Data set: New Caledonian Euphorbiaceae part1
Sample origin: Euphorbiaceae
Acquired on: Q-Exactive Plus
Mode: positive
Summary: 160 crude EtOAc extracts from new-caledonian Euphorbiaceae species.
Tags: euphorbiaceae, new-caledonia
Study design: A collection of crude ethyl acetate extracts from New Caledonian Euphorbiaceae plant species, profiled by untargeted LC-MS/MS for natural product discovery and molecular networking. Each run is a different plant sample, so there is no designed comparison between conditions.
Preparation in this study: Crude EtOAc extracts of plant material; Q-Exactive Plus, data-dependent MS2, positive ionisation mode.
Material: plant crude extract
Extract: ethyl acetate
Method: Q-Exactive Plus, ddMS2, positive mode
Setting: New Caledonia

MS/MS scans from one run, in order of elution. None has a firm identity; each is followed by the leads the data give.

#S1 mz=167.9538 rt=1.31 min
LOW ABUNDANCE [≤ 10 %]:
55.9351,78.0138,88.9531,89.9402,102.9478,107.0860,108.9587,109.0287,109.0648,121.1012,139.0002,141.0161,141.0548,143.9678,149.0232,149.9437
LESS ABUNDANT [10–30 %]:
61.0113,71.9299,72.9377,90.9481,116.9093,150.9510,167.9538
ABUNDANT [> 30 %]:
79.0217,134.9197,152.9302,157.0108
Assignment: Likely iron adduct ion: FeC2H8O3S+.

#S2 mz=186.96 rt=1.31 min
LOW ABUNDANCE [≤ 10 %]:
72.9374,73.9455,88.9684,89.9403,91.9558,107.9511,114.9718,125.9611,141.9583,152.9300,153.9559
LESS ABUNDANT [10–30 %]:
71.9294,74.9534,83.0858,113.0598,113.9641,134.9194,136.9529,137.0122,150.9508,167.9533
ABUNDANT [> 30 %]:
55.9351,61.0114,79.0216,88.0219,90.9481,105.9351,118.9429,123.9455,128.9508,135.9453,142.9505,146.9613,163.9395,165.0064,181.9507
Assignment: Reads as inorganic or metal-containing ion.

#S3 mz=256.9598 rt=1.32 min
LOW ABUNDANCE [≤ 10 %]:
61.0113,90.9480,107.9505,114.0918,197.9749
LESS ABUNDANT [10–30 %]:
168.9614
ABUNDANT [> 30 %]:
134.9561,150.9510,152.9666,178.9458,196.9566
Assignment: Reads as inorganic or metal-containing ion.

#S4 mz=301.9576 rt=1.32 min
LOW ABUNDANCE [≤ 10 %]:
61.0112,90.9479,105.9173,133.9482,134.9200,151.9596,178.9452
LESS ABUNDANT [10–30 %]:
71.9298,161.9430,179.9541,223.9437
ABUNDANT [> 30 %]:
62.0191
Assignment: Reads as inorganic or metal-containing ion.

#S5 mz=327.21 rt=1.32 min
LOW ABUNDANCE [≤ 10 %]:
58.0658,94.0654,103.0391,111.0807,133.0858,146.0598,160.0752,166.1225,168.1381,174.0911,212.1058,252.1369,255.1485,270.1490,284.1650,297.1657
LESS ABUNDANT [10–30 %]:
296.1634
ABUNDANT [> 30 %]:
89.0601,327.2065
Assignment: Small ions: 103.0391 C4H7O3+, 94.0654 C6H8N+, 89.0601 C4H9O2+, 58.0658 C3H8N+. Possible markers: 89.0601 (polyethylene glycol unit). Formula: undetermined. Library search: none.

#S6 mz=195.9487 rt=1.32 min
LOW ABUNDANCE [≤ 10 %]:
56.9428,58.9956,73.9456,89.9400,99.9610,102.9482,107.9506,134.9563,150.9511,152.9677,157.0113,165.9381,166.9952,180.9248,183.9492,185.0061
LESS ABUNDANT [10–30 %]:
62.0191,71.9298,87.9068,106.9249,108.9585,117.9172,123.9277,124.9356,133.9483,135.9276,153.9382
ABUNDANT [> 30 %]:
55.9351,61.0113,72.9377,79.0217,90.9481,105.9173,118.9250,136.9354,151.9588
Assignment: Reads as inorganic or metal-containing ion.

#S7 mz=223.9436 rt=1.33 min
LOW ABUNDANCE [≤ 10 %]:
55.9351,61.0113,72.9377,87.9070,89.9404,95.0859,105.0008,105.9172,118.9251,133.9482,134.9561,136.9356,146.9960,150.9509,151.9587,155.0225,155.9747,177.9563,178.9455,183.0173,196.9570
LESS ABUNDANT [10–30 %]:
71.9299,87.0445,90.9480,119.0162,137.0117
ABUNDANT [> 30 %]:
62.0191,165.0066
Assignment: Reads as inorganic or metal-containing ion.

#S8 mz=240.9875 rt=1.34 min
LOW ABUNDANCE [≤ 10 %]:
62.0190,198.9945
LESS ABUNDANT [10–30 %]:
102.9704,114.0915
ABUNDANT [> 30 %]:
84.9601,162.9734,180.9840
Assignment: Reads as inorganic or metal-containing ion.

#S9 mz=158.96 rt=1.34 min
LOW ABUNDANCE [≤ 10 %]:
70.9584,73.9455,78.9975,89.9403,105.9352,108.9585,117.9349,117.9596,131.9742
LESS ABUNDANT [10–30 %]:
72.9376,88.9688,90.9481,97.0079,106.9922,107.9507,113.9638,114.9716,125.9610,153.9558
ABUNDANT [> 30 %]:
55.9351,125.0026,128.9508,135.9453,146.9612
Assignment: Reads as inorganic or metal-containing ion.

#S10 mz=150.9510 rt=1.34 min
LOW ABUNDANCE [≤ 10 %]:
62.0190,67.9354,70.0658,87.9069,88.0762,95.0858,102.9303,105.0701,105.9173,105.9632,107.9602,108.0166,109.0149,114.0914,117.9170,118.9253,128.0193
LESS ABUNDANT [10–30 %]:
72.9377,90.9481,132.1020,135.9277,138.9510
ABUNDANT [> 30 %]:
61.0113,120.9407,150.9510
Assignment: Reads as inorganic or metal-containing ion. This scan alone may not settle the call.

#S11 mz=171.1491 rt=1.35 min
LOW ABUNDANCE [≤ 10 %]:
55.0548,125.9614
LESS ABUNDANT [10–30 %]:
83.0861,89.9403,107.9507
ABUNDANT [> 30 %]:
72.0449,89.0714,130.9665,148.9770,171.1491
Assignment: Small ions: 89.0714 C3H9N2O+, 83.0861 C6H11+, 72.0449 C3H6NO+, 55.0548 C4H7+. Formula: undetermined. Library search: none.

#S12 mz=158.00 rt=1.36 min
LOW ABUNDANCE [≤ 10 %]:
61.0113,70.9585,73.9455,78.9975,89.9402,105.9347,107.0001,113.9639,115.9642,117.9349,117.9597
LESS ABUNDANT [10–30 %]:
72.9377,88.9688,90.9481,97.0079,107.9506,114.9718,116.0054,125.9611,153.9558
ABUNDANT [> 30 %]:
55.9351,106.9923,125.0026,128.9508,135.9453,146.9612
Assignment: Reads as inorganic or metal-containing ion.

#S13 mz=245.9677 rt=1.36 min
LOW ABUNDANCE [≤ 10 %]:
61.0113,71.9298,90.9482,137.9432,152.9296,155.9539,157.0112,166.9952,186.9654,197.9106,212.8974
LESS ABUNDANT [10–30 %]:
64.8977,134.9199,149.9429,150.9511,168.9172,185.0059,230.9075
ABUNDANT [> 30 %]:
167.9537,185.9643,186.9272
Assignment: Reads as inorganic or metal-containing ion.

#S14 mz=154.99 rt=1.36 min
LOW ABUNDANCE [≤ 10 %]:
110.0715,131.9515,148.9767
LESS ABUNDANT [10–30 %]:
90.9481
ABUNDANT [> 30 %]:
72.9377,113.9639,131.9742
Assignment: Reads as inorganic or metal-containing ion.

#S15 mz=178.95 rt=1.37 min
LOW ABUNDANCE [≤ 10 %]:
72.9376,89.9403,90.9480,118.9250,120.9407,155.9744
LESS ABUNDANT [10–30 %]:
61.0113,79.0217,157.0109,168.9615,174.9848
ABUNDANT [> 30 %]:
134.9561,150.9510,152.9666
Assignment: Reads as inorganic or metal-containing ion.

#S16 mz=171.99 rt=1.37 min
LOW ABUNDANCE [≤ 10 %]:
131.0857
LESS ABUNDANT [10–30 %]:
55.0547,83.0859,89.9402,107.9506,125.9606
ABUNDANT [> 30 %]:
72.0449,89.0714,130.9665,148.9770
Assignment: Reads as inorganic or metal-containing ion.
